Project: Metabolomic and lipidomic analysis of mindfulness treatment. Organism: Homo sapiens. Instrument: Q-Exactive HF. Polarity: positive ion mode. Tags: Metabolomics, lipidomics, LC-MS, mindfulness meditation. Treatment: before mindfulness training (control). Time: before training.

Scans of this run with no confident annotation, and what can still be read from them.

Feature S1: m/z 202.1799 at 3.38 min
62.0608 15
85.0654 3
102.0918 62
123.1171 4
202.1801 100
Tentatively 4-Hydroxy-1-(2-hydroxyethyl)-2,2,6,6-tetramethylpiperidine, CC1(C)CC(O)CC(C)(C)N1CCO or a related isomer (C11H23NO2, [M+H]+). Class: Piperidines. (p = 0.53).
Peaks: m/z 62.0608 C2H8NO+ loss of C9H16O; m/z 85.0654 C5H9O+ loss of C6H15NO; m/z 102.0918 C5H12NO+ loss of C6H12O; m/z 123.1171 C9H15+ loss of C2H9NO2; m/z 202.1801 precursor
Candidates for C11H23NO2 [M+H]+, with the chance of each: 4-Hydroxy-1-(2-hydroxyethyl)-2,2,6,6-tetramethylpiperidine, CC1(C)CC(O)CC(C)(C)N1CCO: 39%; 1-(2-hydroxyethyl)-2,2,5,6-tetramethylpiperidin-4-ol, CC1C(O)CC(C)(C)N(CCO)C1C: 4%; 1-(2-hydroxyethyl)-2,2,5,5-tetramethylpiperidin-4-ol, CC1(C)CN(CCO)C(C)(C)CC1O: 4%; not listed: 53%

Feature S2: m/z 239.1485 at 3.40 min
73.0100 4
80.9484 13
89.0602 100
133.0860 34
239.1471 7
[M+H]+ of C10H22O6; probably pentaethylene glycol, OCCOCCOCCOCCOCCO or a near isomer. Class: Organooxygen compounds. (p = 0.90).
Peaks: m/z 89.0602 C4H9O2+ loss of C6H14O4; m/z 133.0860 C6H13O3+ loss of C4H10O3; m/z 239.1471 precursor
Candidates for C10H22O6 [M+H]+, with the chance of each: pentaethylene glycol, OCCOCCOCCOCCOCCO: 45%; not listed: 55%

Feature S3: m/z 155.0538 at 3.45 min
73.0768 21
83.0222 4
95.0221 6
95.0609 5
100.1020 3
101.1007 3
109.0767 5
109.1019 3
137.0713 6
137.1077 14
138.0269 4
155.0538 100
Best ion formula, uncertain: C3H8N4NaO2+. This spectrum alone may not be enough to confirm it.

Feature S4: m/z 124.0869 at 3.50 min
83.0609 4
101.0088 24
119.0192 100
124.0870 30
Best ion formula, uncertain: C6H10N3+. Possibly formed in the source. Some main peaks are unassigned, so the spectrum may be mixed.

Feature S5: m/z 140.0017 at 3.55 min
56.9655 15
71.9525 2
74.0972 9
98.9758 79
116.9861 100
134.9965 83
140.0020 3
Reads as inorganic or metal-containing ion. (p = 0.80)

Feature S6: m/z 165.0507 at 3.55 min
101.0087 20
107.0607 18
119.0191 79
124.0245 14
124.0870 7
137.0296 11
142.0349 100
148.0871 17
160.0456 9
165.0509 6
Reads as magnesium adduct ion (MgC6H9N2O2+). (p = 0.51)

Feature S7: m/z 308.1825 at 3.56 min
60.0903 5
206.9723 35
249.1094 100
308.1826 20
Best ion formula, uncertain: C15H27NNaO4+.

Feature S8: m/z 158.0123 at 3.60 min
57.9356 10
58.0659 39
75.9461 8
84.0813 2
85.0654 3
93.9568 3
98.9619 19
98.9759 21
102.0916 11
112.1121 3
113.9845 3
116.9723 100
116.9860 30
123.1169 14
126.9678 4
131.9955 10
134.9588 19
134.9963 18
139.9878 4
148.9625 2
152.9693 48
Reads as inorganic or metal-containing ion. (p = 0.80)
